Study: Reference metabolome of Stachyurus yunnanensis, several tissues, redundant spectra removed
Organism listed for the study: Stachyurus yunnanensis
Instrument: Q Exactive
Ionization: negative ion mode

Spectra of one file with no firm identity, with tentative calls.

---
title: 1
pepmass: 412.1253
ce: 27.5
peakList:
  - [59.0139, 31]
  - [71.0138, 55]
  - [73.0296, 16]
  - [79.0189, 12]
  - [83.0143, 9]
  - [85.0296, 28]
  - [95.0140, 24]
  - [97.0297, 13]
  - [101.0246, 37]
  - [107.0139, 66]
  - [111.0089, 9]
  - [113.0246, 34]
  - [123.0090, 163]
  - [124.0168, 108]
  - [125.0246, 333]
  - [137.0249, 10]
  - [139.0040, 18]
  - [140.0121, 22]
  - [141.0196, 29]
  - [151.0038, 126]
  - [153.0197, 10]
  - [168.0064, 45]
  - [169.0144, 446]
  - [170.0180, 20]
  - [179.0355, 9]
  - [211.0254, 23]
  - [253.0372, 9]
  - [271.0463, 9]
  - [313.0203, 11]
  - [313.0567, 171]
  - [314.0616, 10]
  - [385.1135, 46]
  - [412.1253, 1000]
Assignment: [M-H]- of C18H23NO10; a weak lead is CCC(C)(C#N)OC1OC(COC(=O)c2cc(O)c(O)c(O)c2)C(O)C(O)C1O or something close to it. Likely class: Organooxygen compounds. (p = 0.50).
Annotated peaks: 59.0139 = C2H3O2- | 71.0138 = C3H3O2- | 85.0296 = C4H5O2- | 95.0140 = C5H3O2- | 101.0246 = C4H5O3- | 113.0246 = C5H5O3- | 124.0168 = C6H4O3-• | 125.0246 = C6H5O3- | 141.0196 = C6H5O4- | 168.0064 = C7H4O5-• | 169.0144 = C7H5O5- | 211.0254 = C9H7O6- | 313.0567 = C13H13O9- loss of C5H9NO | 385.1135 = C17H21O10- loss of HCN | 412.1253 = C18H22NO10- (precursor)

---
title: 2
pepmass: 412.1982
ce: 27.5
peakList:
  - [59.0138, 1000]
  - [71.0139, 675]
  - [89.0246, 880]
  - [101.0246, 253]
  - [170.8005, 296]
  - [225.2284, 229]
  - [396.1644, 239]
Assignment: Best ion formula, uncertain: C20H30NO8-. (p = 0.57).
Annotated peaks: 59.0138 = C2H3O2- | 71.0139 = C3H3O2- | 89.0246 = C3H5O3- | 101.0246 = C4H5O3-

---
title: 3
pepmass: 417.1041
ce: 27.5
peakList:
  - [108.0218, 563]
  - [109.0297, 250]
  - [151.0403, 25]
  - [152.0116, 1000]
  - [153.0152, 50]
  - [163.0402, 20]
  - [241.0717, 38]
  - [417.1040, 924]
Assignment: [M-H]- of C17H22O12; a weak lead is O=C(O)c1cc(OC2OCC(O)C(O)C2OC2OCC(O)(CO)C2O)ccc1O or something close to it. Likely class: Organooxygen compounds. (p = 0.52).
Annotated peaks: 108.0218 = C6H4O2-• | 109.0297 = C6H5O2- | 152.0116 = C7H4O4-• | 417.1040 = C17H21O12- (precursor)
Chance of each structure for C17H22O12 [M-H]-: O=C(O)c1cc(OC2OCC(O)C(O)C2OC2OCC(O)(CO)C2O)ccc1O (0.30) | not listed (0.70)

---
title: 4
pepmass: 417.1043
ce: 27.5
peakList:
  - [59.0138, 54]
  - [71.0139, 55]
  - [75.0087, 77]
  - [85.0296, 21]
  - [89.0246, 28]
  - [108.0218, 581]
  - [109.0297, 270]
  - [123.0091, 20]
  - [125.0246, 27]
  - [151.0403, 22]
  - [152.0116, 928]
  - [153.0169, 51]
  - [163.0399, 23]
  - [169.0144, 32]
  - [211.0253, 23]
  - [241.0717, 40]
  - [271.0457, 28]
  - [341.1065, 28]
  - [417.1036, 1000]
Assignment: [M-H]- of C17H22O12; a weak lead is O=C(O)c1cc(OC2OCC(O)C(O)C2OC2OCC(O)(CO)C2O)ccc1O or something close to it. Likely class: Organooxygen compounds. (p = 0.52).
Annotated peaks: 59.0138 = C2H3O2- | 71.0139 = C3H3O2- | 75.0087 = C2H3O3- | 108.0218 = C6H4O2-• | 109.0297 = C6H5O2- | 152.0116 = C7H4O4-• | 241.0717 = C11H13O6- | 417.1036 = C17H21O12- (precursor)
Chance of each structure for C17H22O12 [M-H]-: O=C(O)c1cc(OC2OCC(O)C(O)C2OC2OCC(O)(CO)C2O)ccc1O (0.30) | not listed (0.70)

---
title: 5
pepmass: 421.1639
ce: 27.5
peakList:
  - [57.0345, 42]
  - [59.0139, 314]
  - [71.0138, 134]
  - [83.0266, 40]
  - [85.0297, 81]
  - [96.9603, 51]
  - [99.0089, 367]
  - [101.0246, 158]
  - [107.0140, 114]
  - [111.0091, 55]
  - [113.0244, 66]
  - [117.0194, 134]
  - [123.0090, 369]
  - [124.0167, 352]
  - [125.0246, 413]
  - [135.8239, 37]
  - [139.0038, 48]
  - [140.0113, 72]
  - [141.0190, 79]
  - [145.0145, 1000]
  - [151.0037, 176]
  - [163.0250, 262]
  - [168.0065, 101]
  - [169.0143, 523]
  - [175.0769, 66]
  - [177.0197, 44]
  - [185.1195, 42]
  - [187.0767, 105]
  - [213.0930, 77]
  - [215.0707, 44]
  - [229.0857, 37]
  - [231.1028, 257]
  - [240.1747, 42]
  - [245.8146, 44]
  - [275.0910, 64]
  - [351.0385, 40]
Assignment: By mass alone: 145.0145 C5H5O5-, 125.0246 C6H5O3-, 117.0194 C4H5O4-, 113.0244 C5H5O3-, 111.0091 C5H3O3-, 101.0246 C4H5O3-, 99.0089 C4H3O3-, 85.0297 C4H5O2-, 71.0138 C3H3O2-, 59.0139 C2H3O2-. Formula candidates: C18H30O9P- 0.45; C25H25O6- 0.21. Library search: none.

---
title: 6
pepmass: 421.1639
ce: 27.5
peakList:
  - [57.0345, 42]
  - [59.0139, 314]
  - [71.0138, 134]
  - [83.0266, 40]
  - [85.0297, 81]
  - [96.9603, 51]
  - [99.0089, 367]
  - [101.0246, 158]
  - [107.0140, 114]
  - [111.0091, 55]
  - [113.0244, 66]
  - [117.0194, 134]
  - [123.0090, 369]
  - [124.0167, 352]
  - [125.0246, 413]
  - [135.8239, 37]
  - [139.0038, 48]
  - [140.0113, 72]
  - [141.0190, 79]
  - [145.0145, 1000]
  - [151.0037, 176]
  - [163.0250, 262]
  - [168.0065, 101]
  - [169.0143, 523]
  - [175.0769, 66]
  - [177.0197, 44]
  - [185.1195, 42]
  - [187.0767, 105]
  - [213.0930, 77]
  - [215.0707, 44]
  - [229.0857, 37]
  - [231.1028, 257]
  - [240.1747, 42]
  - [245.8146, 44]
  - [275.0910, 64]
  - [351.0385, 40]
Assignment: By mass alone: 145.0145 C5H5O5-, 125.0246 C6H5O3-, 117.0194 C4H5O4-, 113.0244 C5H5O3-, 111.0091 C5H3O3-, 101.0246 C4H5O3-, 99.0089 C4H3O3-, 85.0297 C4H5O2-, 71.0138 C3H3O2-, 59.0139 C2H3O2-. Formula candidates: C18H30O9P- 0.45; C25H25O6- 0.21. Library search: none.

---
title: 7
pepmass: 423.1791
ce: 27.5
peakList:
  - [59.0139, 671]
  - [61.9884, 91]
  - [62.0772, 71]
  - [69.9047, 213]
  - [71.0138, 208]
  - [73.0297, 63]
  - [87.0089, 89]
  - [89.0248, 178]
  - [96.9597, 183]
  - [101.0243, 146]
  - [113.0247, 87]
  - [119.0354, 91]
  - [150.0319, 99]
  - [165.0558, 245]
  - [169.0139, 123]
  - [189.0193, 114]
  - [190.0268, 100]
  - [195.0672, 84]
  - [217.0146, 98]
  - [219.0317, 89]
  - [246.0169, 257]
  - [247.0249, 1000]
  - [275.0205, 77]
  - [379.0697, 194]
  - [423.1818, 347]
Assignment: By mass alone: 119.0354 C4H7O4-, 113.0247 C5H5O3-, 101.0243 C4H5O3-, 89.0248 C3H5O3-, 87.0089 C3H3O3-, 73.0297 C3H5O2-, 71.0138 C3H3O2-, 59.0139 C2H3O2-. Commonly read as 89.0248 (lactate), though other structures fit. No confident formula. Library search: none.

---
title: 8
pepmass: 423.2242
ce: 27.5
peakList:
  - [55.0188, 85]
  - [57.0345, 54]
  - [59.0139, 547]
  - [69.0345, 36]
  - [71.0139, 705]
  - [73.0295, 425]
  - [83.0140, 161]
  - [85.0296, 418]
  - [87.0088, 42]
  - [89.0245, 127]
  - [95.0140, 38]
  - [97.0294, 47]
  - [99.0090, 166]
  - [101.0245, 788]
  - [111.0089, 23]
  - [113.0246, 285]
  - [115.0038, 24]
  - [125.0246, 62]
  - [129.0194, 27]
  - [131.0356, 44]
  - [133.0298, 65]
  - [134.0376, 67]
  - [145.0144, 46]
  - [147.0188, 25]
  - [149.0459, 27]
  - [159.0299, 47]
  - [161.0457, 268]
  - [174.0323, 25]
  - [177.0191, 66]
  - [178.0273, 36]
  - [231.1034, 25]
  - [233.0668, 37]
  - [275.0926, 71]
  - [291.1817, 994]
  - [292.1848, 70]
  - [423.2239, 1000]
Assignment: [M-H]- of C19H36O10; a weak lead is CCCCCCCCOC1OC(COC2OCC(O)C(O)C2O)C(O)C(O)C1O or something close to it. Likely class: Fatty Acyls. (p = 0.70).
Annotated peaks: 55.0188 = C3H3O- | 57.0345 = C3H5O- | 59.0139 = C2H3O2- | 71.0139 = C3H3O2- | 73.0295 = C3H5O2- | 83.0140 = C4H3O2- | 85.0296 = C4H5O2- | 87.0088 = C3H3O3- | 89.0245 = C3H5O3- | 97.0294 = C5H5O2- | 99.0090 = C4H3O3- | 101.0245 = C4H5O3- | 113.0246 = C5H5O3- | 125.0246 = C6H5O3- | 131.0356 = C5H7O4- | 133.0298 = C8H5O2- | 145.0144 = C5H5O5- | 159.0299 = C6H7O5- | 161.0457 = C6H9O5- | 177.0191 = C9H5O4- | 291.1817 = C14H27O6- | 423.2239 = C19H35O10- (precursor)

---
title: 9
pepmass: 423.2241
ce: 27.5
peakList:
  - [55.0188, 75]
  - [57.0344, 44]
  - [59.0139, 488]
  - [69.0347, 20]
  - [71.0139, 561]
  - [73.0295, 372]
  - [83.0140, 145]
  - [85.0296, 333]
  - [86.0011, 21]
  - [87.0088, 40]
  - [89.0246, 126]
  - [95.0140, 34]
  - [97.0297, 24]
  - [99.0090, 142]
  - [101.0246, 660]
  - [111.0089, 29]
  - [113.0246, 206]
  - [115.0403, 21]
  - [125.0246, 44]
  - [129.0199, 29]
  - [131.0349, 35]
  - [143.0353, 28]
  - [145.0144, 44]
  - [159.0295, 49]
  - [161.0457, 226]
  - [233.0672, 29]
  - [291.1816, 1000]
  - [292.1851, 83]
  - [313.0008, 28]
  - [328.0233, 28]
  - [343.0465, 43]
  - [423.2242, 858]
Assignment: [M-H]- of C19H36O10; a weak lead is CCCCCCCCOC1OC(COC2OCC(O)C(O)C2O)C(O)C(O)C1O or something close to it. Likely class: Fatty Acyls. (p = 0.70).
Annotated peaks: 55.0188 = C3H3O- | 57.0344 = C3H5O- | 59.0139 = C2H3O2- | 71.0139 = C3H3O2- | 73.0295 = C3H5O2- | 83.0140 = C4H3O2- | 85.0296 = C4H5O2- | 87.0088 = C3H3O3- | 89.0246 = C3H5O3- | 99.0090 = C4H3O3- | 101.0246 = C4H5O3- | 113.0246 = C5H5O3- | 125.0246 = C6H5O3- | 145.0144 = C5H5O5- | 159.0295 = C6H7O5- | 161.0457 = C6H9O5- | 291.1816 = C14H27O6- | 423.2242 = C19H35O10- (precursor)

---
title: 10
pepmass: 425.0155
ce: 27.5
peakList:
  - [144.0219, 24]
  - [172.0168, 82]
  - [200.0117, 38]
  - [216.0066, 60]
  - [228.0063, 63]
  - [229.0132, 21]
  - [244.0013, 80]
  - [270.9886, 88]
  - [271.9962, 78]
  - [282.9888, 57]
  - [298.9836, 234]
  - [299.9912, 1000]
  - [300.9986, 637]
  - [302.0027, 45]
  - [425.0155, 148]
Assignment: [M-H]- of C20H10O11; a weak lead is Eschweilenol a, O=c1oc2c(O)c(Oc3ccc(O)c(O)c3O)cc3c(=O)oc4c(O)c(O)cc1c4c23 or something close to it. Likely class: Tannins. (p = 0.51).
Chance of each structure for C20H10O11 [M-H]-: Eschweilenol a, O=c1oc2c(O)c(Oc3ccc(O)c(O)c3O)cc3c(=O)oc4c(O)c(O)cc1c4c23 (0.11) | O=c1oc2c(Oc3ccc(O)c(O)c3O)c(O)cc3c(=O)oc4c(O)c(O)cc1c4c23 (in silico) (0.03) | not listed (0.86)

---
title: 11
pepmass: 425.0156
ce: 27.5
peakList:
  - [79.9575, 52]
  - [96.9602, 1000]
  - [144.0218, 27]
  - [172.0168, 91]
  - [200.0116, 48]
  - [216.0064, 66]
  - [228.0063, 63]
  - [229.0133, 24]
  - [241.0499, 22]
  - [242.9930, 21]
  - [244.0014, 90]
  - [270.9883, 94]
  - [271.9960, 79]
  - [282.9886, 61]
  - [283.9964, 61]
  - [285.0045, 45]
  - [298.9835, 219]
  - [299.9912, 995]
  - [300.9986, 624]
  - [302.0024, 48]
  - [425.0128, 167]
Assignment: Composition C20H9O11-; not identified further. (p = 1.00)

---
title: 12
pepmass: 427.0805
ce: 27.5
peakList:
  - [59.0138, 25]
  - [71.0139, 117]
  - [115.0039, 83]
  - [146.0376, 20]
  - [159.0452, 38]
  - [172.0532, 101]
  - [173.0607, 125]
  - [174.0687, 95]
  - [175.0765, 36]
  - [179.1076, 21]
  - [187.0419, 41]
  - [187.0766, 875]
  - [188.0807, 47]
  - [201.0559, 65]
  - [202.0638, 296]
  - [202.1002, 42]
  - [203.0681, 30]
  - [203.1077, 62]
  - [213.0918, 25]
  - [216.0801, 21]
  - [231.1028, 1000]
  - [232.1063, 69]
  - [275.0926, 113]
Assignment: Best ion formula, uncertain: C19H20ClO9-. (p = 0.65).
Annotated peaks: 71.0139 = C3H3O2- | 115.0039 = C4H3O4- | 172.0532 = C11H8O2-• | 173.0607 = C11H9O2- | 187.0766 = C12H11O2- | 201.0559 = C12H9O3- | 202.0638 = C12H10O3-• | 203.1077 = C13H15O2- | 231.1028 = C14H15O3- | 275.0926 = C15H15O5-

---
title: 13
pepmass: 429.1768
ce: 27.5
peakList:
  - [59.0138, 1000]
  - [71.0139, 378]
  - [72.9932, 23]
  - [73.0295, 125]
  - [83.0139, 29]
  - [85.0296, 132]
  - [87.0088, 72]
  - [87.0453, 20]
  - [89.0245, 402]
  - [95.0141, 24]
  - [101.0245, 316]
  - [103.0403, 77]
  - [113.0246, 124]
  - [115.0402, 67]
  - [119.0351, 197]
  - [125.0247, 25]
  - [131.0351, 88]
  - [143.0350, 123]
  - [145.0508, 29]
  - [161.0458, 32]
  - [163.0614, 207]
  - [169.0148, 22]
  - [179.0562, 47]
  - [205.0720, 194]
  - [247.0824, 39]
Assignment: Likely 2-Phenylethyl D-rutinoside, CC1OC(OCC2OC(OCCc3ccccc3)C(O)C(O)C2O)C(O)C(O)C1O or a close isomer (C20H30O10, [M-H]-). Likely class: Organooxygen compounds. (p = 0.81).
Annotated peaks: 59.0138 = C2H3O2- | 71.0139 = C3H3O2- | 73.0295 = C3H5O2- | 85.0296 = C4H5O2- | 87.0088 = C3H3O3- | 89.0245 = C3H5O3- | 101.0245 = C4H5O3- | 103.0403 = C4H7O3- | 113.0246 = C5H5O3- | 115.0402 = C5H7O3- | 119.0351 = C4H7O4- | 131.0351 = C5H7O4- | 143.0350 = C6H7O4- | 163.0614 = C6H11O5- | 179.0562 = C6H11O6- | 205.0720 = C8H13O6-
Chance of each structure for C20H30O10 [M-H]-: 2-Phenylethyl D-rutinoside, CC1OC(OCC2OC(OCCc3ccccc3)C(O)C(O)C2O)C(O)C(O)C1O (0.36) | not listed (0.64)

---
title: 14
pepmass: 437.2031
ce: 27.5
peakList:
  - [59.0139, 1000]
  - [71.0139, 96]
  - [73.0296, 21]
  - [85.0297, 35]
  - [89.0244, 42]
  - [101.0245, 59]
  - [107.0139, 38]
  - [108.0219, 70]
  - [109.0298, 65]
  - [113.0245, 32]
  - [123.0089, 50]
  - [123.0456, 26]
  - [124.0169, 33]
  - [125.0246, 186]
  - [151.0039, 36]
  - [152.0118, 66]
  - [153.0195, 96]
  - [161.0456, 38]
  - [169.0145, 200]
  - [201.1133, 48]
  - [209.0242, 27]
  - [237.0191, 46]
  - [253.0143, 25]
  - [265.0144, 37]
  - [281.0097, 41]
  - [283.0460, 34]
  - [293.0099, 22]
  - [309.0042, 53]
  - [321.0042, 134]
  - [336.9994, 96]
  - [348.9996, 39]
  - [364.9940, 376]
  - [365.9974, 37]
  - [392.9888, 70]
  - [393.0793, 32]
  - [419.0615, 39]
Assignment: Best ion formula, uncertain: C19H33O11-. (p = 0.65).
Annotated peaks: 59.0139 = C2H3O2- | 71.0139 = C3H3O2- | 89.0244 = C3H5O3- | 101.0245 = C4H5O3- | 109.0298 = C6H5O2- | 125.0246 = C6H5O3- | 153.0195 = C7H5O4- | 169.0145 = C7H5O5- | 201.1133 = C10H17O4-

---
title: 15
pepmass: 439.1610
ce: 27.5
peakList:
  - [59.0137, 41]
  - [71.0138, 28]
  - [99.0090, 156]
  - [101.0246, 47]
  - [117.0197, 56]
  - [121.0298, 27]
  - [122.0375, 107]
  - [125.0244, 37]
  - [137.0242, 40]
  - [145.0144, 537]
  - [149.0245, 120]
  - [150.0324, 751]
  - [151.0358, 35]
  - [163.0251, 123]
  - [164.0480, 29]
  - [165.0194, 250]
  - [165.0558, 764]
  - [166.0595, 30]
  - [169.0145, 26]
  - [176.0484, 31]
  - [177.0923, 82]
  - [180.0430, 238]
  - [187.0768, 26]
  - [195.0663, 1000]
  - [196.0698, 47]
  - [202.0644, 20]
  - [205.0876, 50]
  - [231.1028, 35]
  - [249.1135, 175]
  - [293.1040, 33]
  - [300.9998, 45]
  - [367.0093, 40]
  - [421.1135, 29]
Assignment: Tentatively COc1cc(C(O)C(CO)Oc2c(OC)cc(C(O)C(O)CO)cc2OC)ccc1O (C21H28O10, [M-H]-). (p = 0.60).
Annotated peaks: 59.0137 = C2H3O2- | 99.0090 = C4H3O3- | 101.0246 = C4H5O3- | 117.0197 = C4H5O4- | 122.0375 = C7H6O2-• | 137.0242 = C7H5O3- | 145.0144 = C5H5O5- | 149.0245 = C8H5O3- | 150.0324 = C8H6O3-• | 163.0251 = C5H7O6- | 165.0194 = C8H5O4- | 165.0558 = C9H9O3- | 177.0923 = C11H13O2- | 180.0430 = C9H8O4-• | 195.0663 = C10H11O4- | 205.0876 = C12H13O3- | 249.1135 = C14H17O4-
Chance of each structure for C21H28O10 [M-H]-: COc1cc(C(O)C(CO)Oc2c(OC)cc(C(O)C(O)CO)cc2OC)ccc1O (0.60) | not listed (0.40)

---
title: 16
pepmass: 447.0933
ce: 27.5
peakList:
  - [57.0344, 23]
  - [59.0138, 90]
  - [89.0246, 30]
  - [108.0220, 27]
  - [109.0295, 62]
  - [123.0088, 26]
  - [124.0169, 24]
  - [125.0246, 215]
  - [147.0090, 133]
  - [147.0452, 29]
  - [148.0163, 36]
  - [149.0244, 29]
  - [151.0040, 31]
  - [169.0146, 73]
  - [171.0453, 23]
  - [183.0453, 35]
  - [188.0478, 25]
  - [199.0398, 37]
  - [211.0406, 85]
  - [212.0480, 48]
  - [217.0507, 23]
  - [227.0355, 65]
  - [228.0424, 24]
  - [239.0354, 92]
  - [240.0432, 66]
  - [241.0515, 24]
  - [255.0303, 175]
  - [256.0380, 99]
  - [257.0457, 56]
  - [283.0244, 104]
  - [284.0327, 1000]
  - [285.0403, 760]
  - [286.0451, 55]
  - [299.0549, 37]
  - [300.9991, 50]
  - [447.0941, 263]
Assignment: [M-H]- of C21H20O11; a weak lead is Luteolin-7-glucoside, O=c1cc(-c2ccc(O)c(O)c2)oc2cc(OC3OC(CO)C(O)C(O)C3O)cc(O)c12 or something close to it. (p = 0.52).
Annotated peaks: 59.0138 = C2H3O2- | 109.0295 = C6H5O2- | 125.0246 = C6H5O3- | 169.0146 = C7H5O5- | 211.0406 = C13H7O3- | 227.0355 = C13H7O4- | 257.0457 = C14H9O5- | 284.0327 = C15H8O6-• | 285.0403 = C15H9O6- | 447.0941 = C21H19O11- (precursor)
